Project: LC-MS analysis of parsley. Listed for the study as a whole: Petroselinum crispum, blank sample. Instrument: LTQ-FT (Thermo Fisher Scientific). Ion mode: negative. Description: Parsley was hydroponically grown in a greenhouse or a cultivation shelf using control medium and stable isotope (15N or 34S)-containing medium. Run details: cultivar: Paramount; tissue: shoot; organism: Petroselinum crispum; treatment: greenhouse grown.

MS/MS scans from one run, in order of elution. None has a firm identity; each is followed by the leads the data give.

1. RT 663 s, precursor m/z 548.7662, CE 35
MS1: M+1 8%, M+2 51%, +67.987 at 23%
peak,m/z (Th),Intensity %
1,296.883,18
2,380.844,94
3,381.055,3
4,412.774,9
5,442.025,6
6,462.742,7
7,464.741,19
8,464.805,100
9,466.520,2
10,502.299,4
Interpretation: Likely inorganic or metal-containing ion. Estimated probability 0.80.

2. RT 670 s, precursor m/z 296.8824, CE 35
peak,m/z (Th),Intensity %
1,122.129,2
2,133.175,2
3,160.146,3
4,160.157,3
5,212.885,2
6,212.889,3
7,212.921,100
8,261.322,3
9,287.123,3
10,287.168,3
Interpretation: Likely inorganic or metal-containing ion. A better scan would help confirm this. Estimated probability 0.78.

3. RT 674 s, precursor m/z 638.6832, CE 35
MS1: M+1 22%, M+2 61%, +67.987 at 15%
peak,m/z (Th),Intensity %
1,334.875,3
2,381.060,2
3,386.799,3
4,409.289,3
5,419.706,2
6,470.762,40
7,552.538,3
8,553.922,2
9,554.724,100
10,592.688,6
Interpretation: Likely inorganic or metal-containing ion. Estimated probability 0.65.

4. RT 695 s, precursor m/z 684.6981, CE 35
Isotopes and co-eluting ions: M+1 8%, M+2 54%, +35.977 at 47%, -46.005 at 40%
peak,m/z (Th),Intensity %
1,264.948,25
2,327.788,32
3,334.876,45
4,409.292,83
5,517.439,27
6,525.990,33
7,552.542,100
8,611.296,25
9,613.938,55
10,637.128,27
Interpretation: Likely inorganic or metal-containing ion. Estimated probability 0.65.

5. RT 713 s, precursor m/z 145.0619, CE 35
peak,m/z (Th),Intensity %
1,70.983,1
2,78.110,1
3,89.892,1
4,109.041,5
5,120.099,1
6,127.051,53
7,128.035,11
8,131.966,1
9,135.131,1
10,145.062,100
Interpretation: Tentative composition C5H9N2O3-. A better scan would help confirm this. Estimated probability 0.88.
Candidates for C5H10N2O3 [M-H]-, with the chance of each: Glutamine, NC(=O)CCC(N)C(=O)O 21%; 4,5-bis(hydroxymethyl)imidazolidin-2-one, O=C1NC(CO)C(CO)N1 4%; none of these 75%
Peak formulas, by exact mass: 145.062 C5H9N2O3- precursor; 128.035 C5H6NO3- (NH3 lost); 127.051 C5H7N2O2- (H2O lost); 109.041 C5H5N2O- (2 H2O lost)

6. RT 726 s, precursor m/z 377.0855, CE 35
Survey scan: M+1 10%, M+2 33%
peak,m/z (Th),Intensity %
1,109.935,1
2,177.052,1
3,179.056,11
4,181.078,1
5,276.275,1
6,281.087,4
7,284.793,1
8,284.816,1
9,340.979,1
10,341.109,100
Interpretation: Mass differences fit HCl to 341.109. Tentative formulas, best first: C12H22ClO11- (score 0.53, explains 50%). If right, neutral C12H22O11, [M+Cl]-. Under C12H22ClO11-: peaks explained: 341.109 C12H21O11-, 281.087 C10H17O9-, 179.056 C6H11O6-. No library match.

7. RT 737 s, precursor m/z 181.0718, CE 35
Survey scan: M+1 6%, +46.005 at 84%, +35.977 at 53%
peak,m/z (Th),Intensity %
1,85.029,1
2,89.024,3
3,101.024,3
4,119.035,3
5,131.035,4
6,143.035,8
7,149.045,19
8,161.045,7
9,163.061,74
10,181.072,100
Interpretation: Likely Mannitol, OCC(O)C(O)C(O)C(O)CO or a close isomer (C6H14O6, [M-H]-). Class: Organooxygen compounds. Estimated probability 0.89.
Candidates for C6H14O6 [M-H]-, with the chance of each: Mannitol, OCC(O)C(O)C(O)C(O)CO 89%; none of these 11%
Peak formulas, by exact mass: 181.072 C6H13O6- precursor; 163.061 C6H11O5- (H2O lost); 149.045 C5H9O5- (CH4O lost); 131.035 C5H7O4- (CH6O2 lost); 119.035 C4H7O4- (C2H6O2 lost)

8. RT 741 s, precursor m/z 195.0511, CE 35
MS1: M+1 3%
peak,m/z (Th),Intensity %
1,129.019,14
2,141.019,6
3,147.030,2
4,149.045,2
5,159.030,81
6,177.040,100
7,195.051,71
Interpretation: [M-H]- of C6H12O7; a weak lead is Gluconic acid, O=C(O)C(O)C(O)C(O)C(O)CO or something close to it. Estimated probability 0.60.
Candidates for C6H12O7 [M-H]-, with the chance of each: Gluconic acid, O=C(O)C(O)C(O)C(O)C(O)CO 29%; 2,2,6,6,6-pentahydroxyhexanoic acid, O=C(O)C(O)(O)CCCC(O)(O)O 7%; 3,4,4,5,6-pentahydroxyhexanoic acid, O=C(O)CC(O)C(O)(O)C(O)CO 4%; O=C(O)C(O)C(O)(CO)C(O)CO (in silico) 3%; none of these 57%
Peak formulas, by exact mass: 195.051 C6H11O7- precursor; 177.040 C6H9O6- (H2O lost); 159.030 C6H7O5- (2 H2O lost); 141.019 C6H5O4- (3 H2O lost); 129.019 C5H5O4- (CH6O3 lost)

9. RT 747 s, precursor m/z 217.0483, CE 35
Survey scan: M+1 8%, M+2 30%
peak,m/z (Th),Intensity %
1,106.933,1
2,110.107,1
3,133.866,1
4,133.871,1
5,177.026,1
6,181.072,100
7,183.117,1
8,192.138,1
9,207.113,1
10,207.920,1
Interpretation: [M+Cl]- of C6H14O6; a weak lead is Mannitol, OCC(O)C(O)C(O)C(O)CO or something close to it. Estimated probability 0.64.
Candidates for C6H14O6 [M+Cl]-, with the chance of each: Mannitol, OCC(O)C(O)C(O)C(O)CO 64%; 3-(hydroxymethyl)pentane-1,2,3,4,5-pentol, OCC(O)C(O)(CO)C(O)CO 5%; none of these 31%
Peak formulas, by exact mass: 181.072 C6H13O6- (HCl lost)

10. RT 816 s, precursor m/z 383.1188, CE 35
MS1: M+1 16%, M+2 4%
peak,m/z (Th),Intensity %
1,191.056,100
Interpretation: Tentative composition C14H23O12-. A better scan would help confirm this. Estimated probability 0.89.
Peak formulas, by exact mass: 191.056 C7H11O6- (C7H12O6 lost)

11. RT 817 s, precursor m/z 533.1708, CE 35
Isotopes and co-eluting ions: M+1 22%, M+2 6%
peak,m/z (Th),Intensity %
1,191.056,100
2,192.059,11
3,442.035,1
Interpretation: Tentative composition C19H33O17-. A better scan would help confirm this. Estimated probability 0.80.
Peak formulas, by exact mass: 191.056 C7H11O6-

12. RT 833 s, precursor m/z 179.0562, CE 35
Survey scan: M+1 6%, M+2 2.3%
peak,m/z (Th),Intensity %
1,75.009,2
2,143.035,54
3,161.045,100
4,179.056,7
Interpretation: Likely formula C6H12O6 ([M-H]-, ion C6H11O6-). Estimated probability 0.88.
Candidates for C6H12O6 [M-H]-, with the chance of each: 3-deoxy-arabino-hexonic acid, O=C(O)C(O)CC(O)C(O)CO 13%; 1,3-Dihydroxyacetone dimer, OCC1(O)COC(O)(CO)CO1 10%; 2-(2,3-dihydroxypropyl)-3-(hydroxymethyl)oxirane-2,3-diol, OCC(O)CC1(O)OC1(O)CO 5%; none of these 72%
Peak formulas, by exact mass: 179.056 C6H11O6- precursor; 161.045 C6H9O5- (H2O lost); 143.035 C6H7O4- (2 H2O lost)

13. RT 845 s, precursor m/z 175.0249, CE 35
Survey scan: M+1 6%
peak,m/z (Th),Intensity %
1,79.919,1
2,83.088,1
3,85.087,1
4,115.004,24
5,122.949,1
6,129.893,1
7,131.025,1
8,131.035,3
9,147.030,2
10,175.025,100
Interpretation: Tentative composition C6H7O6-. A better scan would help confirm this. Estimated probability 0.77.
Peak formulas, by exact mass: 175.025 C6H7O6- precursor; 147.030 C5H7O5- (CO lost); 131.035 C5H7O4- (CO2 lost); 115.004 C4H3O4- (C2H4O2 lost)

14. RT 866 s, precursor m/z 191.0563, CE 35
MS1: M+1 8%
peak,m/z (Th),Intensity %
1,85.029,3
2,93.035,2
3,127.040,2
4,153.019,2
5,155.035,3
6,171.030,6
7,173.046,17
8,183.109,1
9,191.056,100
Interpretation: [M-H]- of C7H12O6; a weak lead is Quinic acid, O=C(O)C1(O)CC(O)C(O)C(O)C1 or something close to it. Estimated probability 0.62.
Candidates for C7H12O6 [M-H]-, with the chance of each: Quinic acid, O=C(O)C1(O)CC(O)C(O)C(O)C1 34%; bicyclo[3.1.1]heptane-1,2,3,4,5,6-hexol, OC1C(O)C2(O)CC(O)(C1O)C2O 5%; 1,2,3,4-tetrahydroxycyclohexane-1-carboxylic acid, O=C(O)C1(O)CCC(O)C(O)C1O 4%; 3,3,4,5-tetrahydroxycyclohexane-1-carboxylic acid, O=C(O)C1CC(O)C(O)C(O)(O)C1 3%; none of these 54%
Peak formulas, by exact mass: 191.056 C7H11O6- precursor; 173.046 C7H9O5- (H2O lost); 155.035 C7H7O4- (2 H2O lost); 127.040 C6H7O3- (CH2O2 + H2O lost); 93.035 C6H5O- (CH6O5 lost); 85.029 C4H5O2- (C3H6O4 lost)

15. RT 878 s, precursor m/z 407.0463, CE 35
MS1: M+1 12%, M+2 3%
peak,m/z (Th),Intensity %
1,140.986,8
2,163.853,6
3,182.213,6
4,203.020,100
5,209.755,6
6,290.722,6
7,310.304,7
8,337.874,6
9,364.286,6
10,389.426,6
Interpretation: The ion at 203.020 would be the monomer if this is a proton-bound dimer. Tentative formulas, best first: C14H15O14- (score 0.45, explains 18%). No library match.
